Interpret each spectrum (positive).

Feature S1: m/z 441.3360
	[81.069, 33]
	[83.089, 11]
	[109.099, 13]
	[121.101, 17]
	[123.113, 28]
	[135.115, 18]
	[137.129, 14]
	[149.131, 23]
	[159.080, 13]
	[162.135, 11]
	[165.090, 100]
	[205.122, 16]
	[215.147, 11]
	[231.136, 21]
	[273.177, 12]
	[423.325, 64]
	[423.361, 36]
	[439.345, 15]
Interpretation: C29H45O3+; most likely C29H44O3 as [M+H]+. No structure assigned. RT = 11.4 min.
Chance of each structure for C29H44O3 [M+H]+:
  Vatiquinone, CC(C)=CCCC(C)=CCCC(C)=CCCC(C)(O)CCC1=C(C)C(=O)C(C)=C(C)C1=O: 0.47
  13'-hydroxy-alpha-tocotrienol, CC(=CCCC(C)=CCCC(C)=CCCC1(C)CCc2c(C)c(O)c(C)c(C)c2O1)CO: 0.11
  something else: 0.42
Peaks:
  m/z 81.069 C6H9+
  m/z 121.101 C9H13+
  m/z 149.131 C11H17+
  m/z 159.080 C11H11O+
  m/z 165.090 C10H13O2+
  m/z 205.122 C13H17O2+
  m/z 231.136 C15H19O2+
  m/z 423.325 C29H43O2+ (loss of H2O)

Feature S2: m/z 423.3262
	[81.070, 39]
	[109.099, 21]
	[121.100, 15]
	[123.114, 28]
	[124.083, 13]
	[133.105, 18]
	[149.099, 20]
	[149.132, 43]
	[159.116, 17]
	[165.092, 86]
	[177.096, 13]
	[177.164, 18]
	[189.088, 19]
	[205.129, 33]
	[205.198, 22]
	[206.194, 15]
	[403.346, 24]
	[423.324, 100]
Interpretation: Best ion formula, uncertain: C29H43O2+. RT = 11.4 min

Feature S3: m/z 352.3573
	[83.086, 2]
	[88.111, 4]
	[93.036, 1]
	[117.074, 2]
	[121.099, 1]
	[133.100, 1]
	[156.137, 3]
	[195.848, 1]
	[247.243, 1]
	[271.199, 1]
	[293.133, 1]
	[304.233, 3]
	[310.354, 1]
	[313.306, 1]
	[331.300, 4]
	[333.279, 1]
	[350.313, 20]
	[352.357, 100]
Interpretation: By mass alone: 133.100 C10H13+. RT = 11.4 min

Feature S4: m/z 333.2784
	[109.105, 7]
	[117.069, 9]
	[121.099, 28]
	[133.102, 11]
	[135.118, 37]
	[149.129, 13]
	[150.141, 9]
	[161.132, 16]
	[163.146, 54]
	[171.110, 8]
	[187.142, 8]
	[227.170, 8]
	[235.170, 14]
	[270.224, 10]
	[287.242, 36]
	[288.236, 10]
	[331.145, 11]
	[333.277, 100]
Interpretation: The ion is C22H37O2+. Much of the strong signal is not assigned to this ion. RT = 11.4 min

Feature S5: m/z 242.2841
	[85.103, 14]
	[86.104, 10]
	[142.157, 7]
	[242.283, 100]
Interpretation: The ion is C16H36N+. RT = 11.4 min

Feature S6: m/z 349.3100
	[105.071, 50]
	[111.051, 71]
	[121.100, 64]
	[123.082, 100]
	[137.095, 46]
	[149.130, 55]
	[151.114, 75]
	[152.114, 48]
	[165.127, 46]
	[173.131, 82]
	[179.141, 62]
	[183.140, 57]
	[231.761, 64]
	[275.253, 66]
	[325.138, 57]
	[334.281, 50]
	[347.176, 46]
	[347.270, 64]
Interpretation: Best ion formula, uncertain: C23H41O2+. A better scan would help confirm this. Much of the strong signal is not assigned to this ion. RT = 11.4 min

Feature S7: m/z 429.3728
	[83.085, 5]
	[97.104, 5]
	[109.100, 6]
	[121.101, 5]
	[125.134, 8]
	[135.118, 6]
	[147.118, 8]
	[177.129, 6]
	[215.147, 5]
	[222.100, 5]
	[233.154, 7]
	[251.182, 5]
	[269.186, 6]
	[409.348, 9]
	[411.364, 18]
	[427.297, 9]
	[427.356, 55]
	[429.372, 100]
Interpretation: Best ion formula, uncertain: C29H49O2+. RT = 11.4 min

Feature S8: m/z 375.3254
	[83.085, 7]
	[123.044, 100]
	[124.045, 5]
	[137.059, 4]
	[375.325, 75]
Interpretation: By mass alone: 123.044 C7H7O2+, 83.085 C6H11+. RT = 11.5 min

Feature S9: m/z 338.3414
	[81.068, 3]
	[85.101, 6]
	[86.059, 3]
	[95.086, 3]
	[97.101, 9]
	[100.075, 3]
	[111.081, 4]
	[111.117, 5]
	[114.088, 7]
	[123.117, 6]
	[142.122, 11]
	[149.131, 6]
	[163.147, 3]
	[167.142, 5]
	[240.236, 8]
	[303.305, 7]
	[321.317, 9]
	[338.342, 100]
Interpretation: C22H44NO+; most likely C22H43NO as [M+H]+. No structure assigned. RT = 11.5 min

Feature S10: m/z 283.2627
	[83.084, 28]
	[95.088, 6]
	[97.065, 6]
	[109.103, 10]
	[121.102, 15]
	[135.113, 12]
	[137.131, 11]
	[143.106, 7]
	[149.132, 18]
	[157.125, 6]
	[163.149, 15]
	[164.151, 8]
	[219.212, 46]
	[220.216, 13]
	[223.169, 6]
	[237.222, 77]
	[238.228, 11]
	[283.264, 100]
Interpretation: By mass alone: 143.106 C8H15O2+, 97.065 C6H9O+, 83.084 C6H11+. RT = 11.5 min

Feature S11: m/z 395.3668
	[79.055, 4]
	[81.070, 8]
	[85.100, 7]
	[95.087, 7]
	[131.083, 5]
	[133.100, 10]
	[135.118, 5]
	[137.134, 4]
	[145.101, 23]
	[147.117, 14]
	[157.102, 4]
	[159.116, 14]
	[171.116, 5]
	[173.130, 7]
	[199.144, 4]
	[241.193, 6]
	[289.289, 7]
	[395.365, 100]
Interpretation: Best ion formula, uncertain: C29H47+. Likely class: Steroids and steroid derivatives. A better scan would help confirm this. RT = 11.5 min.
Chance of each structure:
  Ikshusterol, CCC(CCC(C)C1CCC2C3C(O)C=C4CC(O)CCC4(C)C3CCC12C)C(C)C as [M+H-2H2O]+: 0.15
  Stigmast-4-ene-3,6-diol, CCC(CCC(C)C1CCC2C3CC(O)C4=CC(O)CCC4(C)C3CCC12C)C(C)C as [M+H-2H2O]+: 0.04
  CCC(CCC(C)C1CCC2C3C=CC4=CC=CCC4(C)C3CCC12C)C(C)C as [M+H]+: 0.03
  something else: 0.78
Peaks:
  m/z 81.070 C6H9+
  m/z 85.100 C6H13+
  m/z 133.100 C10H13+
  m/z 145.101 C11H13+
  m/z 147.117 C11H15+
  m/z 159.116 C12H15+
  m/z 171.116 C13H15+
  m/z 241.193 C18H25+
  m/z 395.365 C29H47+ (precursor)

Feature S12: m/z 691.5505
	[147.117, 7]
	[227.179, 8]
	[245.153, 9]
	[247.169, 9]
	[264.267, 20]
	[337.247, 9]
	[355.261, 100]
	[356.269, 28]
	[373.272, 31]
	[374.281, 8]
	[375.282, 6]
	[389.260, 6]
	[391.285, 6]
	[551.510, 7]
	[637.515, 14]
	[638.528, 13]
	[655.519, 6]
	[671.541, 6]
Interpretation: C42H75O7+; most likely C42H74O7 as [M+H]+. No structure assigned. RT = 11.5 min.
Chance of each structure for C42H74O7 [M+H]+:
  CCCCCCC(O)CCCCCCCCCCC(=O)OC1CCC2(C)C(C1)CC(O)C1C2CC(O)C2(C)C(C(C)CCC(=O)O)CCC12 (in silico): 0.13
  CC(CCC(=O)OCCCCCCCCCCCCCCCCCC(=O)O)C1CCC2C3C(O)CC4CC(O)CCC4(C)C3CC(O)C12C (in silico): 0.06
  something else: 0.81
Peaks:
  m/z 147.117 C11H15+
  m/z 227.179 C17H23+
  m/z 245.153 C16H21O2+
  m/z 247.169 C16H23O2+
  m/z 355.261 C24H35O2+
  m/z 356.269 C24H36O2+•
  m/z 373.272 C24H37O3+
  m/z 637.515 C42H69O4+ (loss of 3 H2O)

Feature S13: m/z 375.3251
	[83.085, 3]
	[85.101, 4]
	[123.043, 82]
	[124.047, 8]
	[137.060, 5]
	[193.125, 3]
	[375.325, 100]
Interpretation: C25H43O2+; most likely C25H42O2 as [M+H]+. No structure assigned. A better scan would help confirm this. RT = 11.5 min.
Chance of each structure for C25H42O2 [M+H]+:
  2-nonadecylcyclohexa-2,5-diene-1,4-dione, CCCCCCCCCCCCCCCCCCCC1=CC(=O)C=CC1=O: 0.21
  2-nonadec-1-enylbenzene-1,3-diol, CCCCCCCCCCCCCCCCCC=Cc1c(O)cccc1O: 0.14
  2-(4,8,12-trimethyltridecyl)-3,4-dihydro-2H-chromen-6-ol, CC(C)CCCC(C)CCCC(C)CCCC1CCc2cc(O)ccc2O1: 0.03
  something else: 0.62
Peaks:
  m/z 85.101 C6H13+
  m/z 123.043 C7H7O2+
  m/z 137.060 C8H9O2+
  m/z 375.325 C25H43O2+ (precursor)

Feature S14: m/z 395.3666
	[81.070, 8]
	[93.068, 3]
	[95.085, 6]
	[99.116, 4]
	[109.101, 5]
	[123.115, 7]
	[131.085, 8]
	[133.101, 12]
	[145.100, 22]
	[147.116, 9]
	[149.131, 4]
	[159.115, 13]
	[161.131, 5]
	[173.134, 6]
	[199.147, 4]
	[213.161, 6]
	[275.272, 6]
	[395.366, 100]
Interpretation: Best ion formula, uncertain: C29H47+. Likely class: Steroids and steroid derivatives. RT = 11.5 min.
Chance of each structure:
  Ikshusterol, CCC(CCC(C)C1CCC2C3C(O)C=C4CC(O)CCC4(C)C3CCC12C)C(C)C as [M+H-2H2O]+: 0.19
  Stigmast-4-ene-3,6-diol, CCC(CCC(C)C1CCC2C3CC(O)C4=CC(O)CCC4(C)C3CCC12C)C(C)C as [M+H-2H2O]+: 0.04
  CCC(CCC(C)C1CCC2C3C=CC4=CC=CCC4(C)C3CCC12C)C(C)C as [M+H]+: 0.04
  something else: 0.73
Peaks:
  m/z 81.070 C6H9+
  m/z 95.085 C7H11+
  m/z 99.116 C7H15+
  m/z 109.101 C8H13+
  m/z 131.085 C10H11+
  m/z 133.101 C10H13+
  m/z 145.100 C11H13+
  m/z 147.116 C11H15+
  m/z 149.131 C11H17+
  m/z 159.115 C12H15+
  m/z 199.147 C15H19+
  m/z 275.272 C20H35+
  m/z 395.366 C29H47+ (precursor)

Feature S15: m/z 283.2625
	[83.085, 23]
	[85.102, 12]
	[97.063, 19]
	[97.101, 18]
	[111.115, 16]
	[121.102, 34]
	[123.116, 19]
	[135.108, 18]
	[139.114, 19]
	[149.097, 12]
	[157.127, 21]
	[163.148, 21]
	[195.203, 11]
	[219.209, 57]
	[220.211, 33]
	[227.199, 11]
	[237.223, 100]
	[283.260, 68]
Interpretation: Precursor loses C4H8 to 227.199. By mass alone: 123.116 C9H15+, 97.101 C7H13+, 83.085 C6H11+. RT = 11.5 min

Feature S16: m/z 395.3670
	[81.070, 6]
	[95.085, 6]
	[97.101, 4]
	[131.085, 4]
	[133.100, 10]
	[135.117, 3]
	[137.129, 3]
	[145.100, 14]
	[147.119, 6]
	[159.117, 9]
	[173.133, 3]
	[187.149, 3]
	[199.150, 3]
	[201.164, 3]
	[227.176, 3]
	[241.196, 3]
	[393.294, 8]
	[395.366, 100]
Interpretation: Best ion formula, uncertain: C29H47+. A better scan would help confirm this. RT = 11.5 min.
Chance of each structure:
  Ikshusterol, CCC(CCC(C)C1CCC2C3C(O)C=C4CC(O)CCC4(C)C3CCC12C)C(C)C as [M+H-2H2O]+: 0.15
  Stigmast-4-ene-3,6-diol, CCC(CCC(C)C1CCC2C3CC(O)C4=CC(O)CCC4(C)C3CCC12C)C(C)C as [M+H-2H2O]+: 0.04
  CCC(CCC(C)C1CCC2C3C=CC4=CC=CCC4(C)C3CCC12C)C(C)C as [M+H]+: 0.03
  something else: 0.78
Peaks:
  m/z 81.070 C6H9+
  m/z 95.085 C7H11+
  m/z 97.101 C7H13+
  m/z 131.085 C10H11+
  m/z 133.100 C10H13+
  m/z 145.100 C11H13+
  m/z 159.117 C12H15+
  m/z 201.164 C15H21+
  m/z 395.366 C29H47+ (precursor)

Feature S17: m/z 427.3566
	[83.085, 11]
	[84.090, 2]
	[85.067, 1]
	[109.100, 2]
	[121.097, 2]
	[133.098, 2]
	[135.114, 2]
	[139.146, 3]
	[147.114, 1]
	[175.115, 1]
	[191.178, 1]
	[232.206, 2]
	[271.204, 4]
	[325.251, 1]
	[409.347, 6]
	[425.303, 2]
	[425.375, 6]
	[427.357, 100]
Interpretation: The ion is C29H47O2+. RT = 11.5 min

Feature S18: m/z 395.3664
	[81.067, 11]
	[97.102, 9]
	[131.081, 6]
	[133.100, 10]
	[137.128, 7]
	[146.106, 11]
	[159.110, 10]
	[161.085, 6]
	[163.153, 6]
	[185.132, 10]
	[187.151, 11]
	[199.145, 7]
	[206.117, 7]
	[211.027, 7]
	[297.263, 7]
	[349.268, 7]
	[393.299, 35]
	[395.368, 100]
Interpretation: Best ion formula, uncertain: C29H47+. A better scan would help confirm this. RT = 11.6 min

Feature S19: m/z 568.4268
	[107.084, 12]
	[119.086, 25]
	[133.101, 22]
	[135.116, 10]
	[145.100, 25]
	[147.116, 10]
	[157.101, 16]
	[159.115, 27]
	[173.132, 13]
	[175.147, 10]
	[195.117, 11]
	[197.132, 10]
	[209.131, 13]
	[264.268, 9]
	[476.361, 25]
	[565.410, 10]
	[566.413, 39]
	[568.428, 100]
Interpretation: By mass alone: 173.132 C13H17+, 157.101 C12H13+, 147.116 C11H15+, 135.116 C10H15+, 133.101 C10H13+. RT = 11.6 min

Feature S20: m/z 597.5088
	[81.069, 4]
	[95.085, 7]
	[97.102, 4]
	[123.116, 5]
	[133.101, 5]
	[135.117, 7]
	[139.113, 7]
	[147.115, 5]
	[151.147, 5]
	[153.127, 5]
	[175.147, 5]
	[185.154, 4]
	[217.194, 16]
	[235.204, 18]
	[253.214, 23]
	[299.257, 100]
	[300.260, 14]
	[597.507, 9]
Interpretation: Best ion formula, uncertain: C36H69O6+. RT = 11.6 min.
Peaks:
  m/z 81.069 C6H9+
  m/z 95.085 C7H11+
  m/z 123.116 C9H15+
  m/z 133.101 C10H13+
  m/z 135.117 C10H15+
  m/z 151.147 C11H19+
  m/z 153.127 C10H17O+
  m/z 175.147 C13H19+
  m/z 217.194 C16H25+
  m/z 235.204 C16H27O+
  m/z 299.257 C18H35O3+
  m/z 597.507 C36H69O6+ (precursor)

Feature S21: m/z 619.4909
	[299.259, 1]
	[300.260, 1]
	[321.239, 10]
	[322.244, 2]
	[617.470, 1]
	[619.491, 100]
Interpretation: Best ion formula, uncertain: C36H68NaO6+. Another ion of the same compound would help confirm this. RT = 11.6 min.
Peaks:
  m/z 321.239 C18H34NaO3+
  m/z 619.491 C36H68NaO6+ (precursor)

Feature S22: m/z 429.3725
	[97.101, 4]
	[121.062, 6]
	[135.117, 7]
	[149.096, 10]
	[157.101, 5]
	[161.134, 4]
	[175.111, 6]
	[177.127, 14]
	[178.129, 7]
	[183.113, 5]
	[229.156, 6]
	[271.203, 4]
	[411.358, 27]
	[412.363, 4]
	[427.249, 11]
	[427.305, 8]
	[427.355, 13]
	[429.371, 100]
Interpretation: The ion is C29H49O2+. RT = 11.6 min

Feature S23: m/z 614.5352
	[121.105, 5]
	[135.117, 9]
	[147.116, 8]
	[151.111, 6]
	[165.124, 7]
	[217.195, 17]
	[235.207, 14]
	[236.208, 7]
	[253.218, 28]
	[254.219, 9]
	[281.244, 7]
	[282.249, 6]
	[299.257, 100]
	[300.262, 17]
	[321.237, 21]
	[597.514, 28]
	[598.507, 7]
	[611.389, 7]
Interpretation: Best ion formula, uncertain: C36H72NO6+. RT = 11.6 min

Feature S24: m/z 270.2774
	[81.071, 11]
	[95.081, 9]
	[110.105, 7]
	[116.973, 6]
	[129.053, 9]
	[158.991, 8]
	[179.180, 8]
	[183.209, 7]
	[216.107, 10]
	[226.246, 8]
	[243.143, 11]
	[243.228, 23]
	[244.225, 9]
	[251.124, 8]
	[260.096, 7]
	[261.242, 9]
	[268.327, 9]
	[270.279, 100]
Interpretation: Best ion formula, uncertain: C17H36NO+. A better scan would help confirm this. RT = 11.6 min

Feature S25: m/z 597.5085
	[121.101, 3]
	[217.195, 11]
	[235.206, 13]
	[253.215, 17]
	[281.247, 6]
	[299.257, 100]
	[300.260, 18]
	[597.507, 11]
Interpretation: Best ion formula, uncertain: C36H69O6+. RT = 11.6 min.
Peaks:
  m/z 217.195 C16H25+
  m/z 253.215 C16H29O2+
  m/z 281.247 C18H33O2+
  m/z 299.257 C18H35O3+
  m/z 597.507 C36H69O6+ (precursor)

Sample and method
Source: Mus musculus
MS platform: Bruker impact HD (Q-TOF)
Preparation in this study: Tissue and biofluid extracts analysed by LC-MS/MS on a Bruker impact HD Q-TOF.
Study design: Metabolomics of maternal and fetal tissues and biofluids in a mouse maternal immune stimulation (MIA) model at embryonic day 17.5. Dams were injected with saline or poly(I:C), and many organs were sampled to study the fetomaternal metabolome and the microbiome's role.
Sample: time: embryonic day 17.5
Study: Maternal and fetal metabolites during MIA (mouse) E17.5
